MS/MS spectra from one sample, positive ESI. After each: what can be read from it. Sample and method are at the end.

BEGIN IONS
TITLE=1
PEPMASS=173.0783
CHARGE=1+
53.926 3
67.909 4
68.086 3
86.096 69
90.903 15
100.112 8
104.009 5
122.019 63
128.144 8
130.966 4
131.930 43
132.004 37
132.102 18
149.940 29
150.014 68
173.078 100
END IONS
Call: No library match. Formula: undetermined. Retention 184 s.

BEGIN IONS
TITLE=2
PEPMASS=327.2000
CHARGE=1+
57.955 3
73.029 22 C3H5O2+
75.882 4
87.045 6 C4H7O2+
89.060 100 C4H9O2+ (*CCOCCO)
91.054 5 C7H7+
122.875 4
133.086 36 C6H13O3+ (*CCOCCOCCO)
175.016 6
177.113 7 C8H17O4+ (*CCOCCOCCOCCO)
222.899 6
283.175 7 C12H27O7+ loss of C2H4O
END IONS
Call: Likely heptaethylene glycol, OCCOCCOCCOCCOCCOCCOCCO (C14H30O8, [M+H]+). Class: Organooxygen compounds. Retention 189 s.
Chance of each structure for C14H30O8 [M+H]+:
0.73 heptaethylene glycol, OCCOCCOCCOCCOCCOCCOCCO
0.27 none of these

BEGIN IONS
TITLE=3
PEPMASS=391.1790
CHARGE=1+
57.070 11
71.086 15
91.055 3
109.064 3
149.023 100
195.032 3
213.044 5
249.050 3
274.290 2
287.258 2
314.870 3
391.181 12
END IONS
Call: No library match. Ranked ion formulas (unconfirmed): C19H27N4O3S+, score 0.24; C18H33O5P2+, score 0.18. Small ions: 71.086 C5H11+, 57.070 C4H9+. Retention 191 s.

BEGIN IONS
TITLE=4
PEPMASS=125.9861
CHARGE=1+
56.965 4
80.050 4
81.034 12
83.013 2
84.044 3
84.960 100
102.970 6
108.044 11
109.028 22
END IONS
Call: Probably not a sample metabolite as such: calcium adduct ion, CaC3H4NO2+. Retention 192 s.

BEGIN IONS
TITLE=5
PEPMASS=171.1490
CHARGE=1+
55.055 5 C4H7+
62.975 3
72.045 36 C3H6NO+ loss of C6H13N
83.086 12 C6H11+ loss of C3H8N2O
84.960 3
88.953 100
89.071 52 C3H9N2O+ loss of C6H10
100.112 32 C6H14N+ loss of C3H5NO
106.963 4
113.107 4 C6H13N2+ loss of C3H6O
118.147 3
122.886 3
130.061 4
130.967 4
142.146 14
148.977 6
166.049 2
171.149 53 precursor
END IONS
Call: Ion C9H19N2O+, likely [M+H]+ of C9H18N2O; structure open. Retention 193 s.
Chance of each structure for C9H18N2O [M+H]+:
0.32 3-Cyclohexyl-1,1-dimethylurea, CN(C)C(=O)NC1CCCCC1
0.04 1-Cyclohexyl-3-ethylurea, CCNC(=O)NC1CCCCC1
0.64 none of these

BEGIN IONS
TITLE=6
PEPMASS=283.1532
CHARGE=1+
73.029 7 C3H5O2+
83.086 6 C6H11+
85.029 7 C4H5O2+
87.044 7 C4H7O2+
89.060 100 C4H9O2+
107.085 14 C8H11+
125.096 22 C8H13O+
133.086 30 C6H13O3+
139.076 3
141.054 3
145.102 2
149.060 7 C9H9O2+
181.123 10 C11H17O2+
223.132 9 C13H19O3+ loss of C2H4O2
239.148 9
END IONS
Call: Ion formula probably C15H23O5+. Retention 195 s.

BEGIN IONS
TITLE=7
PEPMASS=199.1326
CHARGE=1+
55.935 6
70.958 4
74.097 42
76.928 5
83.049 7 C5H7O+
88.969 9
93.070 7 C7H9+
95.086 9 C7H11+
100.075 4
102.092 16
106.992 5
107.086 21 C8H11+ loss of C3H8O3
107.950 6
111.044 100 C6H7O2+ loss of C5H12O
114.971 5
121.101 3
122.951 4
125.003 4
125.060 22 C7H9O2+ loss of C4H10O
128.951 30
135.080 20 C9H11O+ loss of C2H8O2
135.117 18 C10H15+ loss of CH2O2 + H2O
135.964 6
145.101 20 C11H13+ loss of 3 H2O
158.154 100
158.960 5
163.112 29 C11H15O+ loss of 2 H2O
181.123 17 C11H17O2+ loss of H2O
END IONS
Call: Ion C11H19O3+, likely [M+H]+ of C11H18O3; structure open. Retention 197 s.

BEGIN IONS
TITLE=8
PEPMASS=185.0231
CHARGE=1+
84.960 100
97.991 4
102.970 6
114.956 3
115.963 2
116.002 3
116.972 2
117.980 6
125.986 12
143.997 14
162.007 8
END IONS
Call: Probably not a sample metabolite as such: calcium adduct ion, CaC5H9N2O3+. Retention 197 s.

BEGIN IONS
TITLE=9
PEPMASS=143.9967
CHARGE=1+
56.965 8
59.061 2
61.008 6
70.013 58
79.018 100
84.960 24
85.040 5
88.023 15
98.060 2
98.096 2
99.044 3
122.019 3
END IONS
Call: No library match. Formula: undetermined. Small ions: 79.018 C5H3O+. Retention 197 s.

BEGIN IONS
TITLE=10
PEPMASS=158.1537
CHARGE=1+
55.935 5
57.070 6 C4H9+
70.066 3 C4H8N+ loss of C5H12O
72.081 21 C4H10N+ loss of C5H10O
72.909 3
76.928 8
84.081 4 C5H10N+ loss of C4H10O
90.977 15
97.007 4
98.096 6 C6H12N+ loss of C3H8O
102.091 44 C5H12NO+ loss of C4H8
112.075 9
112.112 7 C7H14N+ loss of C2H6O
117.070 4
118.086 4
125.003 4
128.951 8
131.085 5
156.138 5
158.154 100 precursor
END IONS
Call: Ion C9H20NO+, likely [M+H]+ of C9H19NO; structure open. Retention 199 s.

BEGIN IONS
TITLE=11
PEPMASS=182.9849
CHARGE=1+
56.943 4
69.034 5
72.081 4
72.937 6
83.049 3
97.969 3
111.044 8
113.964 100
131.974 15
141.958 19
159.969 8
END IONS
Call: Reads as inorganic or metal-containing ion. Retention 199 s.

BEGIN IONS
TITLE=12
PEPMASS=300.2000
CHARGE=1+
55.055 5 C4H7+
67.055 6 C5H7+
69.070 6 C5H9+
79.055 3
81.070 5 C6H9+
89.060 100 C4H9O2+
91.054 16 C7H7+
93.070 16 C7H9+
95.049 3
95.086 3
105.070 16 C8H9+
117.070 9 C9H9+
119.086 11 C9H11+
121.101 4
129.070 12 C10H9+
131.086 16 C10H11+
133.086 45 C6H13O3+
133.101 13 C10H13+
143.085 17 C11H11+
145.101 4 C11H13+
147.117 3
155.086 3
157.101 6 C12H13+
171.117 11
177.112 13
181.101 4
239.150 3
283.175 25 C12H27O7+ loss of NH3
END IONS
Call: [M+NH4]+ of C12H26O7; best candidate, uncertain: Hexaethylene glycol, OCCOCCOCCOCCOCCOCCO. This scan alone may not settle the call. Retention 201 s.
Chance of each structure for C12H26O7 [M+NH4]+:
0.70 Hexaethylene glycol, OCCOCCOCCOCCOCCOCCO
0.30 none of these

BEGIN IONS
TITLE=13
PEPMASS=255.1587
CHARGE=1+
57.070 10 C4H9+
87.044 11 C4H7O2+
89.060 10
95.086 8 C7H11+
107.085 2
109.101 20 C8H13+
125.096 6 C8H13O+
133.086 4
135.080 3
137.096 7 C9H13O+
139.075 17 C8H11O2+
149.132 15 C11H17+
151.148 11 C11H19+
153.092 4 C9H13O2+
167.143 8 C11H19O+ loss of C3H4O3
195.138 100 C12H19O2+ loss of C2H4O2
196.141 5
232.928 5
239.149 4
255.158 3 precursor
END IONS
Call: Ion C14H23O4+, likely [M+H]+ of C14H22O4; structure open. Retention 202 s.

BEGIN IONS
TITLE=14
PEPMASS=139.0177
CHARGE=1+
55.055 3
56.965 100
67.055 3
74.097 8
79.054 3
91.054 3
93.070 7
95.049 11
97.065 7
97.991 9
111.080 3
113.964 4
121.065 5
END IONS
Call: Probably not a sample metabolite as such: calcium adduct ion, CaC4H7N2O+. Retention 203 s.

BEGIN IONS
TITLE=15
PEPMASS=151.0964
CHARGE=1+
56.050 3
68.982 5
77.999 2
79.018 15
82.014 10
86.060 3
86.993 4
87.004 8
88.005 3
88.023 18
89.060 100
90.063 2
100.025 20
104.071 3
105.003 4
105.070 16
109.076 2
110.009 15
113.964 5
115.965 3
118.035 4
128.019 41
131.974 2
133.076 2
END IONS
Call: [M+H]+ of C6H14O4; best candidate, uncertain: Triethylene glycol, OCCOCCOCCO. Retention 207 s.

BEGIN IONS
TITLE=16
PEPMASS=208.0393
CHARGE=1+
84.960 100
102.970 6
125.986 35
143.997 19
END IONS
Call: Reads as inorganic or metal-containing ion. Retention 209 s.

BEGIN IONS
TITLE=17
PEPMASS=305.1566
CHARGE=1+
84.984 6
91.054 15 C7H7+
129.907 7
305.157 100 precursor
END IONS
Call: Likely Hexaethylene glycol, OCCOCCOCCOCCOCCOCCO (C12H26O7, [M+Na]+). Another ion of the same compound would help confirm this. Retention 210 s.

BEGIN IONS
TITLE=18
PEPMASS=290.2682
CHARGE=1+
55.002 1
56.050 2 C3H6N+
57.070 6 C4H9+
58.066 3 C3H8N+
70.065 2 C4H8N+
71.086 3 C5H11+
71.889 1
74.060 7 C3H8NO+
79.054 2 C6H7+
88.076 10 C4H10NO+
91.054 2 C7H7+
93.070 3 C7H9+
95.086 2 C7H11+
105.070 2 C8H9+
106.086 7 C4H12NO2+
117.070 2
118.086 2 C5H12NO2+
121.064 2
122.081 6 C4H12NO3+
147.116 6 C11H15+
193.238 2
242.248 34 C15H32NO+ loss of CH4O2
276.752 2
290.268 100 precursor
END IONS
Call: Ion C16H36NO3+, likely [M+H]+ of C16H35NO3; structure open. Retention 211 s.

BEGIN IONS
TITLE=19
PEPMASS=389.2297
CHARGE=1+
89.060 28
91.053 8 C7H7+
133.086 11
299.815 8
389.229 100 precursor
END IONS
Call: Ion formula probably C21H34NaO5+. Retention 212 s.
Chance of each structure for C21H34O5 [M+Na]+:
0.28 CCCCCC(O)C=CC1C2CC(OC(=O)O2)C1CC=CCCCCO
0.72 none of these

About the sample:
Source given for the study: environmental samples
MS platform: Q Exactive
Preparation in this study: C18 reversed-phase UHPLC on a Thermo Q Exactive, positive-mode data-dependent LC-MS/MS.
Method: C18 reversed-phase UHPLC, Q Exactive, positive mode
Study: EMP 500 Metabolomics
Accession: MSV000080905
